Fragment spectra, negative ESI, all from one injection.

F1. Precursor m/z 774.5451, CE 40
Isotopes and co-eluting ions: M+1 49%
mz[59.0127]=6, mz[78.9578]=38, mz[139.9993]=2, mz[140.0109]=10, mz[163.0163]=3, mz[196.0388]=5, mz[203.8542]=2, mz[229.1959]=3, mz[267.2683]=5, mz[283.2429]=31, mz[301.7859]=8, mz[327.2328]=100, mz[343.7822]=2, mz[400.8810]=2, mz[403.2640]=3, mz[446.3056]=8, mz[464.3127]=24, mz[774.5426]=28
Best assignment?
Tentatively the lipid PE O-40:7 (C45H78NO7P, [M-H]-). Confidence 0.58. Observed at 6.2 min.
Annotated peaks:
  140.0109: C2H7NO4P-
  267.2683: C18H35O-
  283.2429: C21H31-
  327.2328: C22H31O2-
  464.3127: C23H47NO6P-
  774.5426: C45H77NO7P- precursor

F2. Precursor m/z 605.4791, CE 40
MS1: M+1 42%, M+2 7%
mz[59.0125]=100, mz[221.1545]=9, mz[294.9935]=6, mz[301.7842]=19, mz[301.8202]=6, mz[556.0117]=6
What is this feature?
Ion formula probably C37H65O6-. Observed at 6.3 min.

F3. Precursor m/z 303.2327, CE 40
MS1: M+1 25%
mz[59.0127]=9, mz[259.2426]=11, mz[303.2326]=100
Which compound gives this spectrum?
Ion C20H31O2-, likely [M-H]- of C20H32O2; structure open. This scan alone may not settle the call. Confidence 0.81. Observed at 6.3 min.
Annotated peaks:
  259.2426: C19H31- (loss of CO2)
  303.2326: C20H31O2- precursor

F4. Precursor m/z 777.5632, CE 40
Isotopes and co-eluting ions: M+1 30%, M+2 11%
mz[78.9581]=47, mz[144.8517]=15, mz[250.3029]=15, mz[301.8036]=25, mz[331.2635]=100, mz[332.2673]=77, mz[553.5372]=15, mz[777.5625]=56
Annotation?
[M-H]- of PE O-40:6, C45H80NO7P. The selected precursor is its M+1 isotope peak. Confidence 0.92. Observed at 6.3 min.

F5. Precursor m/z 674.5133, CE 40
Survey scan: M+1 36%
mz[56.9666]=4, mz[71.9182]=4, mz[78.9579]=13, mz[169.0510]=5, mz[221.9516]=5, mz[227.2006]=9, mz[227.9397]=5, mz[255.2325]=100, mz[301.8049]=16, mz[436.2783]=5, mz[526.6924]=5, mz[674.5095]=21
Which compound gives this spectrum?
Tentatively the lipid PE O-32:1 (C37H74NO7P, [M-H]-). This scan alone may not settle the call. Confidence 0.56. Observed at 6.3 min.
Annotated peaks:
  169.0510: C8H9O4-
  227.2006: C14H27O2-
  255.2325: C16H31O2-
  674.5095: C37H73NO7P- precursor

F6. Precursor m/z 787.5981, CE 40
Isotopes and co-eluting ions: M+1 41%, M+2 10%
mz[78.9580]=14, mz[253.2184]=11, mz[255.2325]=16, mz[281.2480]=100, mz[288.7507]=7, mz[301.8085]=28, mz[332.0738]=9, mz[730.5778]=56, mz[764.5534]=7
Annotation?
Tentatively the lipid SM 36:2;O2 (C41H81N2O6P, [M+CH3COO]-). Confidence 0.57. Observed at 6.3 min.
Annotated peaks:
  78.9580: O3P-
  255.2325: C16H31O2-
  281.2480: C18H33O2-

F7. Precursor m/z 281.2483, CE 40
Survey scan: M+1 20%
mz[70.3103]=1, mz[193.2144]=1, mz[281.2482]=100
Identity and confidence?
Ion formula probably C18H33O2-. This scan alone may not settle the call. Observed at 6.3 min.

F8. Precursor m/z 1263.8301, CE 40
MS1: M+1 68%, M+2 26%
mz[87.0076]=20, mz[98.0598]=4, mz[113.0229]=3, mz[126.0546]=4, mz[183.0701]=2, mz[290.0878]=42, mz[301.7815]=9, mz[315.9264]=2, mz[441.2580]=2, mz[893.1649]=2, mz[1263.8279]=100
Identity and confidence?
Ion C65H119N2O21-, likely [M-H]- of C65H120N2O21; structure open. Class: Sphingolipids. Confidence 0.89. Observed at 6.3 min.
Annotated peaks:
  290.0878: C11H16NO8-
  315.9264: CH2NO18-
  441.2580: C34H33-
  1263.8279: C65H119N2O21- precursor
Structure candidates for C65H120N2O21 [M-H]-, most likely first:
  GM3 d18:1/24:0, CCCCCCCCCCCCCC=CC(O)C(COC1OC(CO)C(OC2OC(CO)C(O)C(OC3(C(=O)O)CC(O)C(NC(C)=O)C(C(O)C(O)CO)O3)C2O)C(O)C1O)NC(=O)CCCCCCCCCCCCCCCCCCCCCCC: 0.28
  GM3 d20:1/22:0, CCCCCCCCCCCCCCCC=CC(O)C(COC1OC(CO)C(OC2OC(CO)C(O)C(OC3(C(=O)O)CC(O)C(NC(C)=O)C(C(O)C(O)CO)O3)C2O)C(O)C1O)NC(=O)CCCCCCCCCCCCCCCCCCCCC: 0.10
  something else: 0.62

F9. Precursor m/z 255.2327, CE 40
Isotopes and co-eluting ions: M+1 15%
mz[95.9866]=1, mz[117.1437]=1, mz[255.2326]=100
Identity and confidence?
Ion formula probably C16H31O2-. This scan alone may not settle the call. Observed at 6.3 min.

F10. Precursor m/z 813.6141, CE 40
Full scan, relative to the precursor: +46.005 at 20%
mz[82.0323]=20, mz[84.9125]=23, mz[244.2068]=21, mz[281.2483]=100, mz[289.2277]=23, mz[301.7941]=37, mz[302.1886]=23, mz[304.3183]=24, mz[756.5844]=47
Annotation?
Ion formula probably C45H86N2O8P-. Confidence 0.71. Observed at 6.4 min.
Annotated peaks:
  244.2068: C17H26N-
  281.2483: C18H33O2-
  289.2277: C18H29N2O-
  302.1886: C15H29NO3P-

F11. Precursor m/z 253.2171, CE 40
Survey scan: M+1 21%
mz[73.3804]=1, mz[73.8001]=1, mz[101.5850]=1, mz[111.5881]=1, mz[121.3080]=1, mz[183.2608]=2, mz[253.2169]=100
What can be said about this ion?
Ion formula probably C16H29O2-. This scan alone may not settle the call. Observed at 6.4 min.

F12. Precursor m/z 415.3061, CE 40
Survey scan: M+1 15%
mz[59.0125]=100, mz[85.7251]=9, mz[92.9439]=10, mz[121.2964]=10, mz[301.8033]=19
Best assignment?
Ion formula probably C23H43O6-. This scan alone may not settle the call. Observed at 6.4 min.

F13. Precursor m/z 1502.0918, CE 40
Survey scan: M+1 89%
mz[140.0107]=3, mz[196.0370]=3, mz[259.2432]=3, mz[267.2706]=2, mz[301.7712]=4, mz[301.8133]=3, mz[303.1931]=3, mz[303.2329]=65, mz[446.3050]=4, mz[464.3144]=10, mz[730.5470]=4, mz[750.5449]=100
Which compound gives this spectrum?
Ion formula probably C86H155N2O14P2-. This ion alone may not settle the call. Some main peaks are unassigned, so the spectrum may be mixed. Observed at 6.4 min.

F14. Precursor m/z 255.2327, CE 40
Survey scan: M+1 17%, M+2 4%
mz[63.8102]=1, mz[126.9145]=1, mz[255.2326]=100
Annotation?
Ion formula probably C16H31O2-. This scan alone may not settle the call. Observed at 6.4 min.

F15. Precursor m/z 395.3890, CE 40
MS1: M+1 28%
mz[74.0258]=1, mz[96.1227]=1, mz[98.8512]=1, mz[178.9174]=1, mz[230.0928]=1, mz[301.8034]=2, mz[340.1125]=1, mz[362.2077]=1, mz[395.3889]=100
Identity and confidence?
Ion formula probably C26H51O2-. This scan alone may not settle the call. Observed at 6.4 min.

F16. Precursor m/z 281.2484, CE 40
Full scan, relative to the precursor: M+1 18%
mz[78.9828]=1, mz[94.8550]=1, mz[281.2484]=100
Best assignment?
Composition C18H33O2-; not identified further. Possibly formed in the source. Observed at 6.5 min.

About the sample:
Species: Homo sapiens; Rickettsia parkeri
Instrument: Thermo Q Exactive HF hybrid Orbitrap
Time: 4 days
Material: A549 cells
Treatment: Rickettsia parkeri infection
Strain: A549
Data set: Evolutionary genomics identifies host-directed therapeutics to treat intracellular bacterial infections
